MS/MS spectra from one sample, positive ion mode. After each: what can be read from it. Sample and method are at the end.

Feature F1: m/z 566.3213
60.081=18
67.054=16
81.070=16
86.096=186 "C5H12N+"
91.054=22
104.107=999 "C5H14NO+"
146.982=166 "C2H5NaO4P+"
383.257=19
507.248=274 "C25H41NaO7P+ (loss of C3H9N)"
566.320=30 "C28H50NNaO7P+ (precursor)"
Which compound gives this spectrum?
Tentatively the lipid LPC 20:4 (C28H50NO7P, [M+Na]+). (p = 0.54). Observed at 10.2 min.

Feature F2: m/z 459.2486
57.070=106 "C4H9+"
71.086=78 "C5H11+"
83.086=30 "C6H11+"
85.101=70 "C6H13+"
95.085=44 "C7H11+"
146.982=619 "C2H5NaO4P+"
176.992=38 "C3H7NaO5P+"
313.274=343 "C19H37O3+"
415.223=35
459.248=999 "C21H41NaO7P+ (precursor)"
Which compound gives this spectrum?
Tentative composition C21H41NaO7P+. Class: Glycerophospholipids. (p = 0.59). Observed at 10.6 min.
Structure candidates for C21H41O7P [M+Na]+, most likely first: CCCCCCCCCCCCCCCC(=O)OCC(O)COP1(=O)OCCO1 (in silico), p=0.12; something else, p=0.88

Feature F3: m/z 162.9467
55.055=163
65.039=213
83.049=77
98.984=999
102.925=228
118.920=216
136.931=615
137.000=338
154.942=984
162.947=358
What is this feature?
Reads as inorganic or metal-containing ion. (p = 0.80). Observed at 10.6 min.

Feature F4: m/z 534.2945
86.097=226 "C5H12N+"
91.859=32
91.865=39
104.107=999 "C5H14NO+"
106.876=34
475.221=109 "C21H41KO7P+ (loss of C3H9N)"
Identity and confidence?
Likely the lipid LPC 16:0 (C24H50NO7P, [M+K]+). (p = 0.81). Observed at 10.6 min.

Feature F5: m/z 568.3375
67.055=28
86.096=175 "C5H12N+"
104.107=999 "C5H14NO+"
146.982=195 "C2H5NaO4P+"
163.910=31
317.759=28
336.112=33
392.928=32
397.177=30
509.264=262 "C25H43NaO7P+ (loss of C3H9N)"
Which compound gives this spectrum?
Tentatively the lipid LPC 20:3 (C28H52NO7P, [M+Na]+). (p = 0.63). Observed at 10.6 min.

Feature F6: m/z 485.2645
69.070=73 "C5H9+"
95.086=100 "C7H11+"
115.983=51
117.912=53
146.982=838 "C2H5NaO4P+"
158.070=50
339.289=281 "C21H39O3+"
360.196=65
414.913=56
485.264=999 "C23H43NaO7P+ (precursor)"
What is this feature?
Tentative composition C23H43NaO7P+. (p = 0.61). Observed at 10.9 min.
Structure candidates for C23H43O7P [M+Na]+, most likely first: CCCCCCCCC=CCCCCCCCC(=O)OCC(O)COP1(=O)OCCO1 (in silico), p=0.13; something else, p=0.87

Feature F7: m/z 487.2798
57.070=115 "C4H9+"
71.086=64 "C5H11+"
83.086=28 "C6H11+"
85.101=55 "C6H13+"
95.086=47 "C7H11+"
98.978=26
146.982=678 "C2H5NaO4P+"
214.944=31
341.305=321 "C21H41O3+"
487.279=999 "C23H45NaO7P+ (precursor)"
Best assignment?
C23H45NaO7P+; most likely C23H45O7P as [M+Na]+. No structure assigned. (p = 0.86). Observed at 11.9 min.
Structure candidates for C23H45O7P [M+Na]+, most likely first: CCCCCCCCCCCCCCCCCC(=O)OCC(O)COP1(=O)OCCO1 (in silico), p=0.19; something else, p=0.81

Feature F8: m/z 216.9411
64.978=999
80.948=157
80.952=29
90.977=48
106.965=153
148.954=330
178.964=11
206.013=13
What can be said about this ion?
Reads as inorganic or metal-containing ion. (p = 0.65). Observed at 15.5 min.

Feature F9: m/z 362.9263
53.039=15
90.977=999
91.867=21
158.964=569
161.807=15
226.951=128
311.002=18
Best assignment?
Likely salt cluster ion: C5H5O10Na6+. (p = 0.94). Observed at 16.7 min.

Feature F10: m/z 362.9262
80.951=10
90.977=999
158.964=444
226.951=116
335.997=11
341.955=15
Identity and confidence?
Likely salt cluster ion: C5H5O10Na6+. (p = 0.94). Observed at 17.1 min.

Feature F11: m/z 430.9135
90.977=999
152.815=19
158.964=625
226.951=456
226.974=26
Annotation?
Likely salt cluster ion: C6H6O12Na7+. (p = 0.84). Observed at 17.2 min.

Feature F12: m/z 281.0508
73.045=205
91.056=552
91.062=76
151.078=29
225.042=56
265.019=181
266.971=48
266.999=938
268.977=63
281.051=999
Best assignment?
Reads as siloxane background ion. (p = 0.95). Observed at 17.8 min.

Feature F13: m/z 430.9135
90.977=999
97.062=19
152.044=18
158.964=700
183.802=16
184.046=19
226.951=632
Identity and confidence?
Likely salt cluster ion: C6H6O12Na7+. (p = 0.84). Observed at 17.8 min.

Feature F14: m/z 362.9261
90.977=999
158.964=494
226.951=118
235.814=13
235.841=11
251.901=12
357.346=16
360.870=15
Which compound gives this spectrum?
Likely salt cluster ion: C5H5O10Na6+. (p = 0.94). Observed at 18.0 min.

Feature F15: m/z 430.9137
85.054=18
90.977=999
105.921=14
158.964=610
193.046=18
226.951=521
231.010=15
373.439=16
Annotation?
Likely salt cluster ion: C6H6O12Na7+. (p = 0.84). Observed at 18.4 min.

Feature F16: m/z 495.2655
55.067=33
57.070=418 "C4H9+"
91.054=42 "C7H7+"
327.078=999 "C18H16O4P+"
383.141=706 "C22H24O4P+"
401.079=43
439.203=604 "C26H32O4P+ (loss of C4H8)"
495.265=422 "C30H40O4P+ (precursor)"
Annotation?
C30H40O4P+; most likely C30H39O4P as [M+H]+. No structure assigned. (p = 0.90). Observed at 18.9 min.
Structure candidates for C30H39O4P [M+H]+, most likely first: tris(4-tert-butylphenyl) phosphate, CC(C)(C)c1ccc(OP(=O)(Oc2ccc(C(C)(C)C)cc2)Oc2ccc(C(C)(C)C)cc2)cc1, p=0.23; Tris(tert-butylphenyl) phosphate, CC(C)(C)c1ccccc1OP(=O)(Oc1ccccc1C(C)(C)C)Oc1ccccc1C(C)(C)C, p=0.08; something else, p=0.69

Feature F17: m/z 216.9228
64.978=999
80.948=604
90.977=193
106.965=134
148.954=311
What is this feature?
Reads as inorganic or metal-containing ion. (p = 0.80). Observed at 19.3 min.

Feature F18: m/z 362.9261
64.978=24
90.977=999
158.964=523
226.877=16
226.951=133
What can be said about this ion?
Likely salt cluster ion: C5H5O10Na6+. (p = 0.94). Observed at 19.3 min.

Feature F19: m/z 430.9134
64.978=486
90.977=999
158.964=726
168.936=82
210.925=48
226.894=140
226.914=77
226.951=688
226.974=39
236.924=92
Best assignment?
Likely salt cluster ion: C6H6O12Na7+. (p = 0.84). Observed at 19.3 min.

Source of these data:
Sample origin: Homo sapiens
Mass spectrometer: Q Exactive
Study design: Benchmarking dataset using NIST 1950 standard reference serum to test dilutions and in-source fragmentation settings. Runs differ in in-source fragmentation energy and include solvent-extraction blanks.
Material: NIST SRM 1950 reference serum
Method: in-source fragmentation 75 eV
Study: Benchmarking dataset - NIST 1950 Serum - Dilutions and in-source fragmentation experiments
Repository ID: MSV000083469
